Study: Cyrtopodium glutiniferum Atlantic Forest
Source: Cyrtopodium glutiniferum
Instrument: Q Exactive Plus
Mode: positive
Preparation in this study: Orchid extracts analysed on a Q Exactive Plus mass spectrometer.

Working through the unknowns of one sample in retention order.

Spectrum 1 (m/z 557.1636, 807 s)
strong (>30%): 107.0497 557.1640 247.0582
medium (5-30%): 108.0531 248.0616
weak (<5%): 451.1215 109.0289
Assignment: Tentatively CC(=O)OCC1OC(Oc2ccc(COC(=O)C(O)(CC(=O)O)Cc3ccccc3)cc2)C(O)C(O)C1O or a related isomer (C26H30O12, [M+Na]+). Confidence 0.52.
Chance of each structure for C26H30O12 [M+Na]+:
  CC(=O)OCC1OC(Oc2ccc(COC(=O)C(O)(CC(=O)O)Cc3ccccc3)cc2)C(O)C(O)C1O 0.52
  none of these 0.48
Peak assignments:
  557.1640 C26H30NaO12+ precursor
  247.0582 C11H12NaO5+
  107.0497 C7H7O+

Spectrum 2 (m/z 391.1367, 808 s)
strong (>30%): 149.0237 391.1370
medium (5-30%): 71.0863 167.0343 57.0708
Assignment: Low-mass fragments fit 149.0237 C8H5O3+. Ranked ion formulas (unconfirmed): C18H24NaO8+ (score 0.49, explains 64%); C13H28O11P+ (score 0.39, explains 64%).

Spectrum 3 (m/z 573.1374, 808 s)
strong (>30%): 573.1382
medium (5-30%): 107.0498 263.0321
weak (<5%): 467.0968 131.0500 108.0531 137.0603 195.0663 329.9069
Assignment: Low-mass fragments fit 137.0603 C8H9O2+, 107.0498 C7H7O+.

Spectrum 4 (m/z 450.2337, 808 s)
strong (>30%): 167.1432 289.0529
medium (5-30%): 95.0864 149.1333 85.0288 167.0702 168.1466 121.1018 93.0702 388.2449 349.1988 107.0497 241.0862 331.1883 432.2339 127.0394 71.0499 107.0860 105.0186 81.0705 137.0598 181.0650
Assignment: Likely formula C20H32O10 ([M+NH4]+, ion C20H36NO10+). Confidence 0.76.
Peak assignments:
  241.0862 C15H13O3+
  181.0650 C13H9O+
  167.1432 C11H19O+
  167.0702 C9H11O3+
  149.1333 C11H17+
  137.0598 C8H9O2+
  127.0394 C6H7O3+
  121.1018 C9H13+
  107.0860 C8H11+
  107.0497 C7H7O+
  105.0186 C3H5O4+
  95.0864 C7H11+
  93.0702 C7H9+
  85.0288 C4H5O2+
  81.0705 C6H9+
  71.0499 C4H7O+

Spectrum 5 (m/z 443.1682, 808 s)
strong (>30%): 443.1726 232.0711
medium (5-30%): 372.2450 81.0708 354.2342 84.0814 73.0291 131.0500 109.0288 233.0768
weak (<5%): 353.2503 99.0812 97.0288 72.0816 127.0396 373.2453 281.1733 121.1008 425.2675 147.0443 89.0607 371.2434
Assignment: Low-mass fragments fit 127.0396 C6H7O3+, 109.0288 C6H5O2+, 99.0812 C6H11O+, 97.0288 C5H5O2+, 84.0814 C5H10N+, 73.0291 C3H5O2+.

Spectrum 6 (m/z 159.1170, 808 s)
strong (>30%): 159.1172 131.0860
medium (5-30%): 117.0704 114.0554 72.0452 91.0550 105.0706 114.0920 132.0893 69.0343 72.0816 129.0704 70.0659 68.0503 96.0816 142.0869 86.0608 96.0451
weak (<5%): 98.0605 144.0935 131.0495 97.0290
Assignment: Precursor loses C2H4 to 131.0860, C3H6 to 117.0704, C5H8 to 91.0550. Low-mass fragments fit 131.0860 C10H11+, 129.0704 C10H9+, 117.0704 C9H9+, 105.0706 C8H9+, 91.0550 C7H7+.

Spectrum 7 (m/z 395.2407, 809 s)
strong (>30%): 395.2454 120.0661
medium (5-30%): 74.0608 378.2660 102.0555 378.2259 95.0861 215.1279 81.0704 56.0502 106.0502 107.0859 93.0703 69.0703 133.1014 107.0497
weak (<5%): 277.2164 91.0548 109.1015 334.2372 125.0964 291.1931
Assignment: Low-mass fragments fit 133.1014 C10H13+, 125.0964 C8H13O+, 120.0661 C4H10NO3+, 109.1015 C8H13+, 107.0859 C8H11+, 107.0497 C7H7O+, 106.0502 C3H8NO3+, 102.0555 C4H8NO2+, 95.0861 C7H11+, 93.0703 C7H9+, 91.0548 C7H7+, 81.0704 C6H9+, 69.0703 C5H9+.

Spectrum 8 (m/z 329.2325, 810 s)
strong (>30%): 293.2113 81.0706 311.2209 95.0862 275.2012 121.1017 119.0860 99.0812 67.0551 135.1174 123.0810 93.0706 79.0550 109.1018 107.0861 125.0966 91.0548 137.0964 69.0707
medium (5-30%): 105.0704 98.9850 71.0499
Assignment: The ion is C18H33O5+. Confidence 1.00.
Peak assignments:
  275.2012 C18H27O2+
  137.0964 C9H13O+
  135.1174 C10H15+
  125.0966 C8H13O+
  123.0810 C8H11O+
  121.1017 C9H13+
  119.0860 C9H11+
  109.1018 C8H13+
  107.0861 C8H11+
  105.0704 C8H9+
  99.0812 C6H11O+
  95.0862 C7H11+
  93.0706 C7H9+
  91.0548 C7H7+
  81.0706 C6H9+
  79.0550 C6H7+
  71.0499 C4H7O+
  69.0707 C5H9+
  67.0551 C5H7+

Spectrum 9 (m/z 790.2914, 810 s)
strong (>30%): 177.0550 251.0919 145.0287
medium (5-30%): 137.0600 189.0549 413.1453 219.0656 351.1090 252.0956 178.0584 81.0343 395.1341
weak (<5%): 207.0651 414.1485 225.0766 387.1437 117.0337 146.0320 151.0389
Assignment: Likely formula C38H44O17 ([M+NH4]+, ion C38H48NO17+). Confidence 0.87.
Peak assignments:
  413.1453 C19H25O10+
  351.1090 C17H19O8+
  251.0919 C13H15O5+
  225.0766 C11H13O5+
  219.0656 C12H11O4+
  207.0651 C11H11O4+
  189.0549 C11H9O3+
  177.0550 C10H9O3+
  145.0287 C9H5O2+
  137.0600 C8H9O2+
  81.0343 C5H5O+

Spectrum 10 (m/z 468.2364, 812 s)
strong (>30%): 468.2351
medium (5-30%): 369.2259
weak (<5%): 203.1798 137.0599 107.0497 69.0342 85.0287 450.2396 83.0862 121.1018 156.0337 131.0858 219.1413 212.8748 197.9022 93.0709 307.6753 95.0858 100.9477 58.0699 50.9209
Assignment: Best ion formula, uncertain: C22H39KNO7+. Another ion of the same compound would help confirm this.

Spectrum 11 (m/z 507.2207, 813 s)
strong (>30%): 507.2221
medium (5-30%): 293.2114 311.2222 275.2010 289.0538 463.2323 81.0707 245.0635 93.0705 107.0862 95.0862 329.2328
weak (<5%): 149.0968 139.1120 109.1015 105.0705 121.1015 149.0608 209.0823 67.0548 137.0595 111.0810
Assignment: Best ion formula, uncertain: C24H36NaO10+. Another ion of the same compound would help confirm this. Confidence 0.64.
Peak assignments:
  507.2221 C24H36NaO10+ precursor
  463.2323 C23H36NaO8+
  329.2328 C18H33O5+
  311.2222 C18H31O4+
  293.2114 C18H29O3+
  289.0538 C9H14NaO9+
  275.2010 C18H27O2+
  245.0635 C8H14NaO7+
  209.0823 C11H13O4+
  149.0968 C10H13O+
  149.0608 C9H9O2+
  139.1120 C9H15O+
  137.0595 C8H9O2+
  121.1015 C9H13+
  111.0810 C7H11O+
  109.1015 C8H13+
  107.0862 C8H11+
  105.0705 C8H9+
  95.0862 C7H11+
  93.0705 C7H9+
  81.0707 C6H9+
  67.0548 C5H7+

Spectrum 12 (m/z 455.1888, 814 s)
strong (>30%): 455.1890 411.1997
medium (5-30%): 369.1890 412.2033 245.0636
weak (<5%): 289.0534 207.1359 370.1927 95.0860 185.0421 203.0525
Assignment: Likely formula C20H32O10 ([M+Na]+, ion C20H32NaO10+). Confidence 0.87.
Peak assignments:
  455.1890 C20H32NaO10+ precursor
  411.1997 C19H32NaO8+
  369.1890 C17H30NaO7+
  289.0534 C9H14NaO9+
  245.0636 C8H14NaO7+
  207.1359 C11H20NaO2+
  185.0421 C6H10NaO5+
  95.0860 C7H11+

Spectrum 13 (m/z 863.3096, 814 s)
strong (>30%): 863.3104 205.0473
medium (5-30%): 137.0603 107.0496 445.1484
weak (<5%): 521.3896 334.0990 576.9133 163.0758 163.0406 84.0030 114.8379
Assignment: Low-mass fragments fit 137.0603 C8H9O2+, 107.0496 C7H7O+.

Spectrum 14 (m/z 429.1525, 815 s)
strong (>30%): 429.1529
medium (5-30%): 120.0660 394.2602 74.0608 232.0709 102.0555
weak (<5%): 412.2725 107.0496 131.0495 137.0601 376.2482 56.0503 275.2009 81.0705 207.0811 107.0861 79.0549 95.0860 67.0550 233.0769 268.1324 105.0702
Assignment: Best ion formula, uncertain: C21H26NaO8+. This spectrum alone may not be enough to confirm it.

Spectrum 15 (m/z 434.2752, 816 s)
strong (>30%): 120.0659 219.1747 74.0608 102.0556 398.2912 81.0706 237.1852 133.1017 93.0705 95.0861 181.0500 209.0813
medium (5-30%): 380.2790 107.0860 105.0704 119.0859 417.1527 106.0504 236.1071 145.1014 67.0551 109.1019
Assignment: Best ion formula, uncertain: C21H40NO8+. This spectrum alone may not be enough to confirm it. Confidence 0.74.
Peak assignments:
  237.1852 C15H25O2+
  236.1071 C16H14NO+
  219.1747 C15H23O+
  209.0813 C11H13O4+
  181.0500 C9H9O4+
  145.1014 C11H13+
  133.1017 C10H13+
  119.0859 C9H11+
  109.1019 C8H13+
  107.0860 C8H11+
  105.0704 C8H9+
  95.0861 C7H11+
  93.0705 C7H9+
  81.0706 C6H9+
  67.0551 C5H7+
